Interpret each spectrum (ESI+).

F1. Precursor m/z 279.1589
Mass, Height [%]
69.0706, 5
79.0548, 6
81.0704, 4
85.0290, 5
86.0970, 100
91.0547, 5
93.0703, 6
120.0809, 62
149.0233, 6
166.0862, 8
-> By mass alone: 149.0233 C8H5O3+, 120.0809 C8H10N+, 93.0703 C7H9+, 86.0970 C5H12N+, 85.0290 C4H5O2+, 79.0548 C6H7+. Often a marker: 120.0809 (phenylalanine immonium), 86.0970 (leucine or isoleucine immonium); isomers are possible. The spectrum may be mixed. It comes off at 102 s. Collision energy 35.

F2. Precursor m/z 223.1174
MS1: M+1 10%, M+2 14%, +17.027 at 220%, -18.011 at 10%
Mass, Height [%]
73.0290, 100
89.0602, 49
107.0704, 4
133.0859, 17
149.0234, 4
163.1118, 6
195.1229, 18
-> [M+H]+ of C9H18O6, probably 2-[2-[2-(2-hydroxyethoxy)ethoxy]ethoxy]ethyl formate, O=COCCOCCOCCOCCO. Likely class: Carboxylic acids and derivatives. It comes off at 101 s. Collision energy 35.
Fragment ions: 73.0290 = C3H5O2+ | 89.0602 = C4H9O2+ (piece *CCOCCO) | 107.0704 = C4H11O3+ | 133.0859 = C6H13O3+ (piece *CCOCCOCCO) | 195.1229 = C8H19O5+
Structure candidates for C9H18O6 [M+H]+, most likely first: 2-[2-[2-(2-hydroxyethoxy)ethoxy]ethoxy]ethyl formate, O=COCCOCCOCCOCCO: 75% | not listed: 25%

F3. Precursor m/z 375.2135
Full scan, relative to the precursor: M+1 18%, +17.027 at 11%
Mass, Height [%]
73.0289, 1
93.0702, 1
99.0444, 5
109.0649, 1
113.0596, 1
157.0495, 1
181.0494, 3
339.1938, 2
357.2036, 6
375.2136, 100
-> Best ion formula, uncertain: C20H32NaO5+. It comes off at 108 s. Collision energy 35.
Fragment ions: 73.0289 = C3H5O2+ | 93.0702 = C7H9+ | 99.0444 = C5H7O2+ | 109.0649 = C7H9O+ | 113.0596 = C6H9O2+ | 157.0495 = C7H9O4+ | 181.0494 = C9H9O4+ | 357.2036 = C20H30NaO4+ | 375.2136 = C20H32NaO5+ precursor
Structure candidates for C20H32O5 [M+Na]+, most likely first: PGI2, CCCCCC(O)C=CC1C(O)CC2OC(=CCCCC(=O)O)CC21: 10% | PGD2 (LMFA03010004), CCCCCC(O)C=CC1C(=O)CC(O)C1CC=CCCCC(=O)O: 3% | not listed: 87%

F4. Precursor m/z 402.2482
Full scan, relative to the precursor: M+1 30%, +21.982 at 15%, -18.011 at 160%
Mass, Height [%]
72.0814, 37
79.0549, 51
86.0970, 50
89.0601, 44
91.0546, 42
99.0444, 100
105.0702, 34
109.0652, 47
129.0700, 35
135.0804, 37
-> Best ion formula, uncertain: C20H36NO7+. It comes off at 124 s. Collision energy 35.
Fragment ions: 72.0814 = C4H10N+ | 79.0549 = C6H7+ | 86.0970 = C5H12N+ | 89.0601 = C4H9O2+ | 91.0546 = C7H7+ | 99.0444 = C5H7O2+ | 105.0702 = C8H9+ | 109.0652 = C7H9O+ | 129.0700 = C10H9+ | 135.0804 = C9H11O+

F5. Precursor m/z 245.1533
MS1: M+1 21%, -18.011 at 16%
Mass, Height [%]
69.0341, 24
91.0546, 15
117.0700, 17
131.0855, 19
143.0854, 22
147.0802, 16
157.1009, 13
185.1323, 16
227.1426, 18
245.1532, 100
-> Neutral losses: H2O to 227.1426, C2H4O2 to 185.1323. By mass alone: 143.0854 C11H11+, 131.0855 C10H11+, 117.0700 C9H9+, 91.0546 C7H7+. Often a marker: 91.0546 (benzyl or tropylium); isomers are possible. It comes off at 90 s. Collision energy 35.

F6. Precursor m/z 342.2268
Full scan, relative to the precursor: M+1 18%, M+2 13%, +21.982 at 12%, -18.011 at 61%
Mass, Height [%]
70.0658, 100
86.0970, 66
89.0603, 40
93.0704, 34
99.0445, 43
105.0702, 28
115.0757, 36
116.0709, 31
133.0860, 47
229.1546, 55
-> Best ion formula, uncertain: C18H32NO5+. Another ion of the same compound would help confirm this. It comes off at 102 s. Collision energy 35.
Fragment ions: 70.0658 = C4H8N+ | 86.0970 = C5H12N+ | 93.0704 = C7H9+ | 99.0445 = C5H7O2+ | 105.0702 = C8H9+ | 115.0757 = C6H11O2+ | 116.0709 = C5H10NO2+

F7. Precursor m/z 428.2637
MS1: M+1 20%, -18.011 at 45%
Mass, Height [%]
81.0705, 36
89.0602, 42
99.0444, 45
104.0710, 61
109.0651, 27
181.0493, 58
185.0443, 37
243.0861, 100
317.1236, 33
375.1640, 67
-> Best ion formula, uncertain: C22H38NO7+. It comes off at 122 s. Collision energy 35.
Fragment ions: 81.0705 = C6H9+ | 89.0602 = C4H9O2+ | 99.0444 = C5H7O2+ | 104.0710 = C4H10NO2+ | 109.0651 = C7H9O+ | 181.0493 = C9H9O4+ | 185.0443 = C8H9O5+ | 243.0861 = C11H15O6+

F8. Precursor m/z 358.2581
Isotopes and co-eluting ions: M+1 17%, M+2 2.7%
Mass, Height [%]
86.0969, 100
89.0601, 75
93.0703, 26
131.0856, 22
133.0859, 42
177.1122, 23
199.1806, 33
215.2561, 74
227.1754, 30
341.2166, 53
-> Best ion formula, uncertain: C19H36NO5+. It comes off at 108 s. Collision energy 35.
Fragment ions: 86.0969 = C5H12N+ | 93.0703 = C7H9+ | 131.0856 = C10H11+

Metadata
MS platform: Q Exactive
Study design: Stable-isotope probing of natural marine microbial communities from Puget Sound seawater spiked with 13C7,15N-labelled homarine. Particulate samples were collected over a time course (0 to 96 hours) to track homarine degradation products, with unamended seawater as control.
Time: 96 hours
Treatment: 13C7,15N-labelled homarine
Material: marine particulate matter on filter
Dose: 90 nM
Latitude and longitude as deposited: 48.15 N, 123.01 W
Method: HILIC positive mode DDA
Setting: Puget Sound seawater, 8 m depth, summer
Study: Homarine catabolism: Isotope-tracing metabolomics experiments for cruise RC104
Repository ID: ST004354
